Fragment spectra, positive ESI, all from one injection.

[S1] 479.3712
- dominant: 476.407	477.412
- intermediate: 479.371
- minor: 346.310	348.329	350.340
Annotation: Best ion formula, uncertain: C27H52NaO5+. This scan alone may not settle the call. Much of the strong signal is not assigned to this ion. Retention 381 s.

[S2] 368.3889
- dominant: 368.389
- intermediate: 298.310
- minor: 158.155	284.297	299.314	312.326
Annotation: Ion C24H50NO+, likely [M+H]+ of C24H49NO; structure open. Retention 389 s.
Annotated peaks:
368.389 C24H50NO+ precursor
312.326 C20H42NO+
298.310 C19H40NO+
158.155 C9H20NO+
Chance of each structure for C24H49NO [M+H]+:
13% amylamine-C19:0, CCCCCCCCCCCCCCCCCCC(=O)NCCCCC
4% CCCCCCCCCCCCCCCCCCC(=O)NCCC(C)C (in silico)
3% CCCCCCCCCCCCCCCCCCC(=O)NCC(C)CC (in silico)
80% other

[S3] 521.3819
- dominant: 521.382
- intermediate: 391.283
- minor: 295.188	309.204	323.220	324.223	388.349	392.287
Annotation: Ion C29H54NaO6+, likely [M+Na]+ of C29H54O6; structure open. This scan alone may not settle the call. Retention 393 s.
Annotated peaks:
521.382 C29H54NaO6+ precursor
391.283 C22H40NaO4+
323.220 C17H32NaO4+
309.204 C16H30NaO4+
295.188 C15H28NaO4+

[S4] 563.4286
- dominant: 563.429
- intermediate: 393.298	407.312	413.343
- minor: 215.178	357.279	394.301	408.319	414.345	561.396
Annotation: Best ion formula, uncertain: C32H60NaO6+. This scan alone may not settle the call. Retention 391 s.
Annotated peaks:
563.429 C32H60NaO6+ precursor
407.312 C23H44NaO4+
393.298 C22H42NaO4+

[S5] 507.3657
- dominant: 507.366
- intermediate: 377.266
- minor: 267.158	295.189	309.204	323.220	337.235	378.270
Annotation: Ion C28H52NaO6+, likely [M+Na]+ of C28H52O6; structure open. Class: Fatty Acyls. This scan alone may not settle the call. Retention 382 s.
Annotated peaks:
507.366 C28H52NaO6+ precursor
377.266 C21H38NaO4+
337.235 C18H34NaO4+
323.220 C17H32NaO4+
309.204 C16H30NaO4+
295.189 C15H28NaO4+
267.158 C13H24NaO4+

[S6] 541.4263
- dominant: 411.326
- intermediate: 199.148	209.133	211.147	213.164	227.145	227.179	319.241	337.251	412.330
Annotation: Best ion formula, uncertain: C35H57O4+. Retention 387 s.
Annotated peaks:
411.326 C28H43O2+
337.251 C24H33O+
227.179 C17H23+
213.164 C16H21+
209.133 C16H17+
199.148 C15H19+

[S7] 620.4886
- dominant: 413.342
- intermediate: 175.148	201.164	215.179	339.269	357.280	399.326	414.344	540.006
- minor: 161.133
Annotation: Best ion formula, uncertain: C37H66NO6+. Retention 390 s.
Annotated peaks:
413.342 C28H45O2+
399.326 C27H43O2+
357.280 C24H37O2+
339.269 C24H35O+
215.179 C16H23+
201.164 C15H21+
175.148 C13H19+
161.133 C12H17+

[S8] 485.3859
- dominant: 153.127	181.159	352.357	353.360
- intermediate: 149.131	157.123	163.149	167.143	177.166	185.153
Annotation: Best ion formula, uncertain: C28H53O6+. This scan alone may not settle the call. Retention 384 s.

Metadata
Instrument: maXis
Sample metadata: run type: standard; material: synthetic acyl ester mixture with fatty acid C7:0; method: LC-MS/MS, maXis Q-ToF, positive mode
Data set: Synthetic mixtures of acyl esters
Keywords: acyl esters, lipid
